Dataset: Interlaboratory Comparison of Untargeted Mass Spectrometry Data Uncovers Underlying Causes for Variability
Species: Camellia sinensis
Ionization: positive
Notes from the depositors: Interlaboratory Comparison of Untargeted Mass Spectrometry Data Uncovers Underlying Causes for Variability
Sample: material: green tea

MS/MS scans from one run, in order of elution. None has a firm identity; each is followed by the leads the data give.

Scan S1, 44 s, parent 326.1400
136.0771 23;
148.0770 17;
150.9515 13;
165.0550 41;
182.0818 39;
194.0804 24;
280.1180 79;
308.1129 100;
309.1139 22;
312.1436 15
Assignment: Reads as calcium adduct ion (CaC10H28N3O4S+).

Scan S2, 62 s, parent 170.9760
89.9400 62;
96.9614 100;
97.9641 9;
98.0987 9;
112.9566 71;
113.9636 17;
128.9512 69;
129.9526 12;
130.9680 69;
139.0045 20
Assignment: Reads as inorganic or metal-containing ion.

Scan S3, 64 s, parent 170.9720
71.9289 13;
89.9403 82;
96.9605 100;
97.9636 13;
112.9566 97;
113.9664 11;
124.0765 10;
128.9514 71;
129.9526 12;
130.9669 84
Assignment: Reads as inorganic or metal-containing ion.

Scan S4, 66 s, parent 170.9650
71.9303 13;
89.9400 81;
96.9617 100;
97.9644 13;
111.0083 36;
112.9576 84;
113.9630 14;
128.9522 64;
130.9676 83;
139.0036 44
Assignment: Reads as inorganic or metal-containing ion.

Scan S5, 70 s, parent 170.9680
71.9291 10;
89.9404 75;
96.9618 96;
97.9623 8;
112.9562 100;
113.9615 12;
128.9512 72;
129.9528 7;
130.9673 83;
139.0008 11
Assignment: Reads as inorganic or metal-containing ion.

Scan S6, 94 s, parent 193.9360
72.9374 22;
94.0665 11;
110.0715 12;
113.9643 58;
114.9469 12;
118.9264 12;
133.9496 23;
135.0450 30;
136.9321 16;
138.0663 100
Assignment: Reads as inorganic or metal-containing ion.

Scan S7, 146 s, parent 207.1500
95.0860 61 (C7H11+);
107.0863 21 (C8H11+);
119.0860 34 (C9H11+ (loss of C3H8N2O));
121.1024 24 (C9H13+ (loss of C3H6N2O));
123.0810 100 (C8H11O+ (loss of C4H8N2));
147.1178 29 (C11H15+ (loss of CH4N2O));
149.0972 87 (C10H13O+ (loss of C2H6N2));
161.1328 44;
165.1274 24 (C11H17O+ (loss of CH2N2));
189.1279 55
Assignment: Ion formula probably C12H19N2O+.

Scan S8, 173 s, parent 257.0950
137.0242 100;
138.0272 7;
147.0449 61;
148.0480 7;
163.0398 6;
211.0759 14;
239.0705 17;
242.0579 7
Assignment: Reads as calcium adduct ion (CaC11H18N2ONa+).

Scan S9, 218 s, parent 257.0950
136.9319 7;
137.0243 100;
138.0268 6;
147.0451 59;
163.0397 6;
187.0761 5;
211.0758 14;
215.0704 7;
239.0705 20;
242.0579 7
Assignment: Reads as calcium adduct ion (CaC11H18N2ONa+).

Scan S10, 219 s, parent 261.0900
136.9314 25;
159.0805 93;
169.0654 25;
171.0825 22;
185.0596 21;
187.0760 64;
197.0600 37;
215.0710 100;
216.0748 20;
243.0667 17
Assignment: Reads as calcium adduct ion (CaC12H17N2O2+).

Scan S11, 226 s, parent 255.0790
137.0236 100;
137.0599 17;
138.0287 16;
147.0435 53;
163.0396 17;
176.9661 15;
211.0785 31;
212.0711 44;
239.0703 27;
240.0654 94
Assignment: Reads as calcium adduct ion (CaC11H16N2ONa+).

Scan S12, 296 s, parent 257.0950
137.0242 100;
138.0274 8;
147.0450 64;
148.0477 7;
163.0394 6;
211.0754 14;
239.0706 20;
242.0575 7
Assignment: Reads as calcium adduct ion (CaC11H18N2ONa+).

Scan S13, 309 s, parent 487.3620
207.1727 12;
233.1529 19 (C15H21O2+);
245.1532 20 (C16H21O2+);
433.3082 15;
451.2838 19;
451.3212 28;
452.3231 12;
469.3311 100;
470.3316 35;
471.3469 21
Assignment: Ion formula probably C28H47N4O3+.
Structure candidates for C28H46N4O3 [M+H]+, most likely first: CC1CCC2N(C1)CC1C3CC4C(CC(=NNC(N)=O)C5CC(O)CCC54C)C3CCC1C2(C)O (0.44); none of these (0.56)

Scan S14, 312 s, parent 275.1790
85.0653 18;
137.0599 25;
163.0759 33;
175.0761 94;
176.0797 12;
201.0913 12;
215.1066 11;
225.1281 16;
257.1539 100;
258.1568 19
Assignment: Reads as calcium adduct ion (CaC12H29NO3+).

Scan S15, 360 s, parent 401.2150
131.0498 6 (C9H7O+);
137.0607 100 (C8H9O2+);
138.0636 10;
163.0765 75 (C10H11O2+);
164.0785 6;
177.0913 17 (C11H13O2+);
217.1231 36 (C14H17O2+);
248.1625 6;
259.2419 6;
341.1765 13
Assignment: Ion formula probably C20H33O8+.

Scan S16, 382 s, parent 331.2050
83.0488 48 (C5H7O+);
135.1168 16 (C10H15+);
137.0612 62 (C8H9O2+);
151.0781 22 (C6H15O2S+);
219.1381 23 (C14H19O2+);
231.1003 100;
233.1147 19;
241.1459 23;
315.1939 30;
317.2128 15
Assignment: Ion formula probably C16H31N2O3S+. The call may need more than this one scan.

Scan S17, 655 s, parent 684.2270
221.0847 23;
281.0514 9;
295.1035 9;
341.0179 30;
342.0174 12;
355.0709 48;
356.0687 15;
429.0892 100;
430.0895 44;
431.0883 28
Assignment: Reads as siloxane background ion.
